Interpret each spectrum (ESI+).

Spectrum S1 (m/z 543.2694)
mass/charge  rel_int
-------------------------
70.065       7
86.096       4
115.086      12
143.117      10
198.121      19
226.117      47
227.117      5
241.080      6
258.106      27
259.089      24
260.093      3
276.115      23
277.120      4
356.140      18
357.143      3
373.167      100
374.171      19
C23H39N6O9+; most likely C23H38N6O9 as [M+H]+. No structure assigned. Observed at 2.2 min.
Assigned peaks: m/z 70.065 C4H8N+; m/z 115.086 C5H11N2O+; m/z 143.117 C7H15N2O+; m/z 356.140 C10H22N5O9+

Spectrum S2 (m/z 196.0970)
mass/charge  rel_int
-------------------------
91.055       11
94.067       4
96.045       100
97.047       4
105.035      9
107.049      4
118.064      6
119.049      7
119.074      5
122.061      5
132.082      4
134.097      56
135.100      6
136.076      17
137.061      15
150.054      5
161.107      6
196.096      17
C10H14NO3+; most likely C10H13NO3 as [M+H]+. No structure assigned. Observed at 0.6 min.
Assigned peaks: m/z 91.055 C7H7+; m/z 94.067 C6H8N+; m/z 96.045 C5H6NO+; m/z 105.035 C7H5O+; m/z 107.049 C7H7O+; m/z 118.064 C8H8N+; m/z 119.049 C8H7O+; m/z 122.061 C7H8NO+; m/z 132.082 C9H10N+; m/z 134.097 C9H12N+; m/z 136.076 C8H10NO+; m/z 137.061 C8H9O2+; m/z 150.054 C8H8NO2+; m/z 196.096 precursor

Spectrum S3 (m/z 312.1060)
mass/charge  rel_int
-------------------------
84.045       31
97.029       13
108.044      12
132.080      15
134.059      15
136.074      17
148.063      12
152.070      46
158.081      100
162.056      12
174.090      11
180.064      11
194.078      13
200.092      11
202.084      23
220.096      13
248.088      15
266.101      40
C14H18NO7+; most likely C14H17NO7 as [M+H]+. No structure assigned. Observed at 1.2 min.
Assigned peaks: m/z 84.045 C4H6NO+; m/z 97.029 C5H5O2+; m/z 108.044 C6H6NO+; m/z 132.080 C9H10N+; m/z 134.059 C8H8NO+; m/z 136.074 C8H10NO+; m/z 152.070 C8H10NO2+; m/z 158.081 C7H12NO3+; m/z 162.056 C9H8NO2+; m/z 174.090 C11H12NO+; m/z 180.064 C9H10NO3+; m/z 200.092 C9H14NO4+; m/z 202.084 C12H12NO2+; m/z 220.096 C12H14NO3+; m/z 266.101 C13H16NO5+

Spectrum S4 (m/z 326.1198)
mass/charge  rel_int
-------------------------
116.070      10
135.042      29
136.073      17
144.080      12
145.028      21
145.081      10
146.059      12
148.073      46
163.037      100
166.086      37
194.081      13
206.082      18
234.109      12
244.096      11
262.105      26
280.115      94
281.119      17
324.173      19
C15H20NO7+; most likely C15H19NO7 as [M+H]+. No structure assigned. A better scan would help confirm this. Observed at 1.9 min.
Assigned peaks: m/z 116.070 C5H10NO2+; m/z 144.080 C10H10N+; m/z 145.028 C9H5O2+; m/z 146.059 C9H8NO+; m/z 163.037 C9H7O3+; m/z 166.086 C9H12NO2+; m/z 194.081 C10H12NO3+; m/z 206.082 C11H12NO3+; m/z 244.096 C14H14NO3+; m/z 262.105 C14H16NO4+; m/z 280.115 C14H18NO5+

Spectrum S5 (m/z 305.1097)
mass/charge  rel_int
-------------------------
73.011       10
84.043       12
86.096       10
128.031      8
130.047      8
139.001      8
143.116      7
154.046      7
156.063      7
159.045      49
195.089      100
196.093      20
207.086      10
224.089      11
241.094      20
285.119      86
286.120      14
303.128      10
Mass differences fit CH2O2 + H2O to 241.094. Fragments with one fitting formula: 86.096 C5H12N+. No formula scored well. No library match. Observed at 2.6 min.

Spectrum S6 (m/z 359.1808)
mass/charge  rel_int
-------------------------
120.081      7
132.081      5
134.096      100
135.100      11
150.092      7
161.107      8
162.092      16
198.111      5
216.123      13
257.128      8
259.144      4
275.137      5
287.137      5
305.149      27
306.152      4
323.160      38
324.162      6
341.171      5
C16H27N2O7+; most likely C16H26N2O7 as [M+H]+. No structure assigned. Observed at 0.6 min.
Chance of each structure for C16H26N2O7 [M+H]+: O=Cc1ccc(CO)n1CCCCNCC(=O)C(O)C(O)C(O)CO (in silico) 0.15; none of these 0.85
Assigned peaks: m/z 120.081 C8H10N+; m/z 132.081 C9H10N+; m/z 134.096 C9H12N+; m/z 150.092 C9H12NO+; m/z 161.107 C10H13N2+; m/z 162.092 C10H12NO+; m/z 198.111 C10H16NO3+; m/z 216.123 C10H18NO4+; m/z 257.128 C15H17N2O2+; m/z 259.144 C15H19N2O2+; m/z 275.137 C15H19N2O3+; m/z 287.137 C16H19N2O3+; m/z 305.149 C16H21N2O4+; m/z 323.160 C16H23N2O5+; m/z 341.171 C16H25N2O6+

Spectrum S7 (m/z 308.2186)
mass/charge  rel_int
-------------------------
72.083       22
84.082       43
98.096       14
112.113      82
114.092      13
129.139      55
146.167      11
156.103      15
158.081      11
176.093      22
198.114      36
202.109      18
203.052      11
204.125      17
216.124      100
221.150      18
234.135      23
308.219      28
C13H30N3O5+; most likely C13H29N3O5 as [M+H]+. No structure assigned. Observed at 0.2 min.
Chance of each structure for C13H29N3O5 [M+H]+: NCCCNCCCCNCC(=O)C(O)C(O)C(O)CO (in silico) 0.17; none of these 0.83
Assigned peaks: m/z 84.082 C5H10N+; m/z 98.096 C6H12N+; m/z 112.113 C7H14N+; m/z 114.092 C6H12NO+; m/z 129.139 C7H17N2+; m/z 146.167 C7H20N3+; m/z 156.103 C8H14NO2+; m/z 158.081 C7H12NO3+; m/z 176.093 C7H14NO4+; m/z 198.114 C10H16NO3+; m/z 216.124 C10H18NO4+; m/z 221.150 C9H21N2O4+; m/z 234.135 C10H20NO5+; m/z 308.219 precursor

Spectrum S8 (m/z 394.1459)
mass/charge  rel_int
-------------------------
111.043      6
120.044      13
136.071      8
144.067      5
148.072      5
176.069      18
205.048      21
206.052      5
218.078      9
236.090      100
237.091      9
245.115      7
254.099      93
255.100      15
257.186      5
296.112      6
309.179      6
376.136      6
Best ion formula, uncertain: C19H24NO8+. Observed at 2.4 min.
Assigned peaks: m/z 111.043 C6H7O2+; m/z 120.044 C7H6NO+; m/z 176.069 C10H10NO2+; m/z 205.048 C11H9O4+; m/z 236.090 C12H14NO4+; m/z 245.115 C15H17O3+; m/z 296.112 C14H18NO6+; m/z 376.136 C19H22NO7+

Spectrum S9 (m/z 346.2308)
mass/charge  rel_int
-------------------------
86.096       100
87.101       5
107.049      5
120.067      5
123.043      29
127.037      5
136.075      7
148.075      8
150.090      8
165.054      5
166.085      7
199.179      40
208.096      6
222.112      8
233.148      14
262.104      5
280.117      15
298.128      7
C16H32N3O5+; most likely C16H31N3O5 as [M+H]+. No structure assigned. Class: Polypeptides. A better scan would help confirm this. Observed at 1.5 min.
Assigned peaks: m/z 86.096 C5H12N+; m/z 107.049 C7H7O+; m/z 120.067 C4H10NO3+; m/z 123.043 C7H7O2+; m/z 136.075 C8H10NO+; m/z 148.075 C9H10NO+; m/z 150.090 C9H12NO+; m/z 165.054 C9H9O3+; m/z 166.085 C9H12NO2+; m/z 199.179 C11H23N2O+; m/z 233.148 C10H21N2O4+

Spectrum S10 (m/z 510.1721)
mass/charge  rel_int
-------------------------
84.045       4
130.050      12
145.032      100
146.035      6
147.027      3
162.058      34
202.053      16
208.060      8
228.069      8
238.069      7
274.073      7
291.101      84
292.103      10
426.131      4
Reads as calcium adduct ion (CaC18H34N2O12+). Observed at 0.8 min.

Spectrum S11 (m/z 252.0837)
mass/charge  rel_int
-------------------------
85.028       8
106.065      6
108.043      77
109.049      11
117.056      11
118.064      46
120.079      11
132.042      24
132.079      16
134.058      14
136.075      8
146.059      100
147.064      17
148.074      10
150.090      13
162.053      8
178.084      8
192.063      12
C12H14NO5+; most likely C12H13NO5 as [M+H]+. No structure assigned. Observed at 2.3 min.
Assigned peaks: m/z 85.028 C4H5O2+; m/z 106.065 C7H8N+; m/z 108.043 C6H6NO+; m/z 117.056 C5H9O3+; m/z 118.064 C8H8N+; m/z 120.079 C8H10N+; m/z 132.042 C8H6NO+; m/z 136.075 C8H10NO+; m/z 146.059 C9H8NO+; m/z 148.074 C9H10NO+; m/z 150.090 C9H12NO+

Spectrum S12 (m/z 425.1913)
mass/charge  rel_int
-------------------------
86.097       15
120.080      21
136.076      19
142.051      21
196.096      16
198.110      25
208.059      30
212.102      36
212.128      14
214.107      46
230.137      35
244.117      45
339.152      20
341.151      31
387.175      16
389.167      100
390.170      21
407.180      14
Mass differences fit H2O to 407.180. Fragments with one fitting formula: 86.097 C5H12N+. Commonly read as 86.097 (leucine or isoleucine immonium), though other structures fit. Tentative formulas, best first: C20H29N2O8+ (score 0.20, explains 95%). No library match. Observed at 1.3 min.

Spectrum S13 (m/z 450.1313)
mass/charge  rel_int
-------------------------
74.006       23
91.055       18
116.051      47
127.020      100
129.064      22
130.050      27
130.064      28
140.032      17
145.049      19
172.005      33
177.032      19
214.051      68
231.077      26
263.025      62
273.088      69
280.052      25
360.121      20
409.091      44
C17H28N3O7S2+; most likely C17H27N3O7S2 as [M+H]+. No structure assigned. Class: Carboxylic acids and derivatives. Observed at 2.0 min.
Chance of each structure for C17H27N3O7S2 [M+H]+: C=CCSCC(NC(=O)CCC(N)C(=O)O)C(=O)NC(C[S+]([O-])CC=C)C(=O)O (in silico) 0.13; none of these 0.87
Assigned peaks: m/z 74.006 C2H4NS+; m/z 91.055 C7H7+; m/z 116.051 C5H10NS+; m/z 127.020 C6H7OS+; m/z 130.050 C5H8NO3+; m/z 130.064 C9H8N+; m/z 145.049 C6H9O4+; m/z 172.005 C6H6NO3S+; m/z 263.025 C6H15O7S2+

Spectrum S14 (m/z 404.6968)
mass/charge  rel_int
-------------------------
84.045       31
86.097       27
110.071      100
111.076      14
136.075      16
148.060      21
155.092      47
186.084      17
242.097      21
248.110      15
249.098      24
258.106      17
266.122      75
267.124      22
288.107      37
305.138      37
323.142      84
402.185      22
Fragments with one fitting formula: 86.097 C5H12N+. Commonly read as 86.097 (leucine or isoleucine immonium), though other structures fit. No formula scored well. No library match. Observed at 1.8 min.

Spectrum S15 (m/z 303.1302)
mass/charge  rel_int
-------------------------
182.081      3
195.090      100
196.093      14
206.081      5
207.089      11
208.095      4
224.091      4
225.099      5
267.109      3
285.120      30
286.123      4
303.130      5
Tentatively Aspergillspin B, OCC(O)C(O)CC(O)c1nccc2c1[nH]c1ccccc12 (C16H18N2O4, [M+H]+). Class: Harmala alkaloids. Observed at 2.3 min.
Chance of each structure for C16H18N2O4 [M+H]+: Aspergillspin B, OCC(O)C(O)CC(O)c1nccc2c1[nH]c1ccccc12 0.63; none of these 0.37
Assigned peaks: m/z 195.090 C13H11N2+; m/z 206.081 C11H12NO3+; m/z 285.120 C16H17N2O3+; m/z 303.130 precursor

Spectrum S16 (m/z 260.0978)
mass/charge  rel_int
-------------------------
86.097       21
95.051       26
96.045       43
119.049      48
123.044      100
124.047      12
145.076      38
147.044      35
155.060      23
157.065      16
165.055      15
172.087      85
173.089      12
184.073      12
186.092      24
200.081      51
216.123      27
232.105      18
Mass differences fit CO to 232.105. Fragments with one fitting formula: 95.051 C6H7O+, 86.097 C5H12N+. No formula scored well. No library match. Observed at 0.6 min.

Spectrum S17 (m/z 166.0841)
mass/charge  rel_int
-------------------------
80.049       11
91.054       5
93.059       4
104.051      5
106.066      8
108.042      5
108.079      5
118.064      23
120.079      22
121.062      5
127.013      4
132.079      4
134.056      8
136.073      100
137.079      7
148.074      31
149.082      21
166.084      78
C9H12NO2+; most likely C9H11NO2 as [M+H]+. No structure assigned. Observed at 2.5 min.
Assigned peaks: m/z 80.049 C5H6N+; m/z 91.054 C7H7+; m/z 104.051 C7H6N+; m/z 106.066 C7H8N+; m/z 108.042 C6H6NO+; m/z 108.079 C7H10N+; m/z 118.064 C8H8N+; m/z 120.079 C8H10N+; m/z 148.074 C9H10NO+; m/z 166.084 precursor

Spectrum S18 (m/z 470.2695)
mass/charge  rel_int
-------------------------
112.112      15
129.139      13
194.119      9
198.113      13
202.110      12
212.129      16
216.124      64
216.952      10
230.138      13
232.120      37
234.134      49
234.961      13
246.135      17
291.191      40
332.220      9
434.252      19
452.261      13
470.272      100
Best ion formula, uncertain: C19H40N3O10+. A better scan would help confirm this. Observed at 0.2 min.
Chance of each structure for C19H39N3O10 [M+H]+: O=C(CNCCCCNCCCNCC(=O)C(O)C(O)C(O)CO)C(O)C(O)C(O)CO 0.32; none of these 0.68
Assigned peaks: m/z 112.112 C7H14N+; m/z 129.139 C7H17N2+; m/z 194.119 C11H16NO2+; m/z 198.113 C10H16NO3+; m/z 212.129 C11H18NO3+; m/z 216.124 C10H18NO4+; m/z 230.138 C11H20NO4+; m/z 234.134 C10H20NO5+; m/z 291.191 C13H27N2O5+; m/z 332.220 C15H30N3O5+; m/z 434.252 C19H36N3O8+; m/z 452.261 C19H38N3O9+; m/z 470.272 precursor

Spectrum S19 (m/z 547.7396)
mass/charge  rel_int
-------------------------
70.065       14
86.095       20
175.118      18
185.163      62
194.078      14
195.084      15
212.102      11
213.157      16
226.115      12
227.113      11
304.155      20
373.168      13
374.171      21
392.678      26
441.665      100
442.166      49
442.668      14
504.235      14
Fragments with one fitting formula: 86.095 C5H12N+, 70.065 C4H8N+. Commonly read as 86.095 (leucine or isoleucine immonium), though other structures fit. No formula scored well. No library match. Observed at 2.2 min.

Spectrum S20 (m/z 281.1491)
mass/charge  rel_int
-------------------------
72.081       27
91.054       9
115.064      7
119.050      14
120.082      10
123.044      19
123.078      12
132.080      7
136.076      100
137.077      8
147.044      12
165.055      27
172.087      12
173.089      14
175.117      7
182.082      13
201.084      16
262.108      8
C14H21N2O4+; most likely C14H20N2O4 as [M+H]+. No structure assigned. Class: Carboxylic acids and derivatives. Observed at 0.6 min.
Chance of each structure for C14H20N2O4 [M+H]+: Val-Tyr, CC(C)C(N)C(=O)NC(Cc1ccc(O)cc1)C(=O)O 0.30; CCCC(N)C(=O)NC(Cc1ccc(O)cc1)C(=O)O 0.04; none of these 0.66
Assigned peaks: m/z 72.081 C4H10N+; m/z 91.054 C7H7+; m/z 119.050 C8H7O+; m/z 120.082 C8H10N+; m/z 123.044 C7H7O2+; m/z 123.078 C3H11N2O3+; m/z 132.080 C9H10N+; m/z 136.076 C8H10NO+; m/z 147.044 C9H7O2+; m/z 165.055 C9H9O3+; m/z 182.082 C9H12NO3+

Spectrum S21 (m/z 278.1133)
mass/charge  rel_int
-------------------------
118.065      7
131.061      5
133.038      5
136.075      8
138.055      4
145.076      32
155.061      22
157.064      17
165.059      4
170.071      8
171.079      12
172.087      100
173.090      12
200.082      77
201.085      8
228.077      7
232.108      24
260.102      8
C13H16N3O4+; most likely C13H15N3O4 as [M+H]+. No structure assigned. Observed at 0.6 min.
Assigned peaks: m/z 118.065 C8H8N+; m/z 131.061 C8H7N2+; m/z 133.038 C7H5N2O+; m/z 136.075 C8H10NO+; m/z 138.055 C7H8NO2+; m/z 145.076 C9H9N2+; m/z 155.061 C10H7N2+; m/z 157.064 C11H9O+; m/z 170.071 C10H8N3+; m/z 172.087 C10H10N3+; m/z 200.082 C11H10N3O+; m/z 228.077 C12H10N3O2+; m/z 232.108 C12H14N3O2+; m/z 260.102 C13H14N3O3+

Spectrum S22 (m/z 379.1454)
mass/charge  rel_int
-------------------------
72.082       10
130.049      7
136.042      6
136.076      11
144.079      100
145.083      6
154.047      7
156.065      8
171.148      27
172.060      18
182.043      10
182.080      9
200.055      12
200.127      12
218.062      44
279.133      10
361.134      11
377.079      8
Mass differences fit H2O to 361.134. Fragments with one fitting formula: 72.082 C4H10N+. Tentative formulas, best first: C16H24N2NaO7+ (score 0.19, explains 90%). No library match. Observed at 2.1 min.

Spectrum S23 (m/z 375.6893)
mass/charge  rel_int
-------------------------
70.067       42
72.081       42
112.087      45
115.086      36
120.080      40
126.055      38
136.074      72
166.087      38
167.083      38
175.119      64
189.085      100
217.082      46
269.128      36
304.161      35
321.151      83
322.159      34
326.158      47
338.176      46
Fragments with one fitting formula: 115.086 C5H11N2O+, 72.081 C4H10N+, 70.067 C4H8N+. Commonly read as 70.067 (proline immonium), though other structures fit. No formula scored well. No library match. Observed at 1.5 min.

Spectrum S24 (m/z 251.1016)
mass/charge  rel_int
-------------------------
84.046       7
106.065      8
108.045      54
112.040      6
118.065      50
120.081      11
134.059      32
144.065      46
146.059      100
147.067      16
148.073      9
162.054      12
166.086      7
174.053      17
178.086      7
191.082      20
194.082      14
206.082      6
Best ion formula, uncertain: C12H15N2O4+. Observed at 1.1 min.
Assigned peaks: m/z 106.065 C7H8N+; m/z 108.045 C6H6NO+; m/z 112.040 C5H6NO2+; m/z 118.065 C8H8N+; m/z 120.081 C8H10N+; m/z 134.059 C8H8NO+; m/z 144.065 C6H10NO3+; m/z 146.059 C9H8NO+; m/z 147.067 C6H11O4+; m/z 162.054 C9H8NO2+; m/z 166.086 C9H12NO2+; m/z 174.053 C10H8NO2+; m/z 178.086 C10H12NO2+; m/z 191.082 C10H11N2O2+; m/z 194.082 C10H12NO3+; m/z 206.082 C11H12NO3+

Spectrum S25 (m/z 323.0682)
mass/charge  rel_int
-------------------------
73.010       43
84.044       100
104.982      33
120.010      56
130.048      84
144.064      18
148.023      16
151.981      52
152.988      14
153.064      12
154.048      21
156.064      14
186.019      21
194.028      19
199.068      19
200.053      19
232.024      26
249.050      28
Tentatively gamma-glutamyl-S-allylmercaptocysteine, C=CCSSCC(NC(=O)CCC(N)C(=O)O)C(=O)O (C11H18N2O5S2, [M+H]+). Class: Carboxylic acids and derivatives. Observed at 2.5 min.
Chance of each structure for C11H18N2O5S2 [M+H]+: gamma-glutamyl-S-allylmercaptocysteine, C=CCSSCC(NC(=O)CCC(N)C(=O)O)C(=O)O 0.68; none of these 0.32
Assigned peaks: m/z 73.010 C3H5S+; m/z 84.044 C4H6NO+; m/z 120.010 C3H6NO2S+; m/z 130.048 C5H8NO3+; m/z 144.064 C6H10NO3+; m/z 153.064 C7H9N2O2+; m/z 156.064 C7H10NO3+

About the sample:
Source given for the study: food metagenome
MS platform: maXis
Study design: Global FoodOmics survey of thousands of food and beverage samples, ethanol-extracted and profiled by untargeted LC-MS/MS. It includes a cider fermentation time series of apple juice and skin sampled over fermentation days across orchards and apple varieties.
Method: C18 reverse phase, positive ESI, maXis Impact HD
Extract: ethanol-water
Material: food
Data set: GFOP - Food - Plate1-26;28
Tags: Food, Global FoodOmics, GFOP, Beverage
